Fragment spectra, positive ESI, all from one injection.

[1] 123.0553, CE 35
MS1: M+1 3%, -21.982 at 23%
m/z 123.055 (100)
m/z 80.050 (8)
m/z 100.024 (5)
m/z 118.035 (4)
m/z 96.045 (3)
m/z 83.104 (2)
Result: [M+H]+ of C6H6N2O; probably Nicotinamide, NC(=O)c1cccnc1 or a near isomer. Observed at 214 s.

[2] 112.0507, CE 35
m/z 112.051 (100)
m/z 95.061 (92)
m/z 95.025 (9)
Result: Composition C4H6N3O+; not identified further. A better scan would help confirm this. Observed at 208 s.

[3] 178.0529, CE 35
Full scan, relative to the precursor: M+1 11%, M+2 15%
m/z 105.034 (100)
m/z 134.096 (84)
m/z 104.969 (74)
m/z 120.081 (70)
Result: Ion formula probably C6H12NO3S+. A better scan would help confirm this. Much of the strong signal is not assigned to this ion. Observed at 210 s.

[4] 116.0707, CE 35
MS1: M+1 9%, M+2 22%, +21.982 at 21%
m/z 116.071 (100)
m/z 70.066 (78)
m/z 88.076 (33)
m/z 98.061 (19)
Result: Composition C5H10NO2+; not identified further. Observed at 217 s.
Structure candidates, most likely first: N-Lactoyl ethanolamine, CC(O)C(=O)NCCO as [M+H-H2O]+: 30% | 4-ethyl-3-hydroxyazetidin-2-one, CCC1NC(=O)C1O as [M+H]+: 5% | something else: 65%

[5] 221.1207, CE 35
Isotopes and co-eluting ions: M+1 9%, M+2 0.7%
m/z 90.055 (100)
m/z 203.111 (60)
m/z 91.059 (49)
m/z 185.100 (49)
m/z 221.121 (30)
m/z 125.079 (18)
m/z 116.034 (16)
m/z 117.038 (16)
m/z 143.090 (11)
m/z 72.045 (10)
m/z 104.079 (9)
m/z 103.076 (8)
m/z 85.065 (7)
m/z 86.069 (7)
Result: Composition C9H18NO5+; not identified further. What was isolated is the M+1 isotope of that ion. Observed at 198 s.

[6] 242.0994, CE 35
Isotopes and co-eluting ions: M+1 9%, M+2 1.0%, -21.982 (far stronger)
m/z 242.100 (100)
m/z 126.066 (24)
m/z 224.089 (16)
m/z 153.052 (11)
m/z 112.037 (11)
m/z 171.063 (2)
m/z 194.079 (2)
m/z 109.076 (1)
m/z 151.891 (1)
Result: [M+Na]+ of C9H17NO5; best candidate, uncertain: pantothenic acid, CC(C)(CO)C(O)C(=O)NCCC(=O)O. Observed at 211 s.
Structure candidates for C9H17NO5 [M+Na]+, most likely first: pantothenic acid, CC(C)(CO)C(O)C(=O)NCCC(=O)O: 68% | CC(C)(CO)C(O)C(=O)OCCC(N)=O: 5% | 3-[(2,4-dihydroxy-4-methylpentanoyl)amino]propanoic acid, CC(C)(O)CC(O)C(=O)NCCC(=O)O: 4% | something else: 23%

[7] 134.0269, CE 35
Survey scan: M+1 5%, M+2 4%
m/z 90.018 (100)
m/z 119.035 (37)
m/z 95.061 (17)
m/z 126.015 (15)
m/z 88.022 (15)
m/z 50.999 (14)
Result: Ion formula probably C4H8NO2S+. Much of the strong signal is not assigned to this ion. Observed at 214 s.

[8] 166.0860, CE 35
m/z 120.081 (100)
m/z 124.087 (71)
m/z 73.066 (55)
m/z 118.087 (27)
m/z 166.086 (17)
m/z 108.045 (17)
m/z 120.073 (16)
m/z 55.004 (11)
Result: Likely formula C9H11NO2 ([M+H]+, ion C9H12NO2+). The spectrum may be mixed. Observed at 201 s.
Structure candidates for C9H11NO2 [M+H]+, most likely first: Phenylalanine, NC(Cc1ccccc1)C(=O)O: 46% | something else: 54%

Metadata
Source: Mus musculus
MS platform: Thermo Q Exactive Orbitrap
Preparation in this study: Tissue homogenized in 80% methanol by bead mill, serum extracted with methanol, dried and reconstituted in 50% acetonitrile; ZIC-pHILIC UHPLC on Q Exactive Orbitrap, polarity switching.
This injection: treatment: 13C-glucose infusion of dam for 3 hours; genotype: Akita diabetic dam; time: embryonic day 18; material: fetal brain; health: diabetic pregnancy (hyperglycemic)
Project: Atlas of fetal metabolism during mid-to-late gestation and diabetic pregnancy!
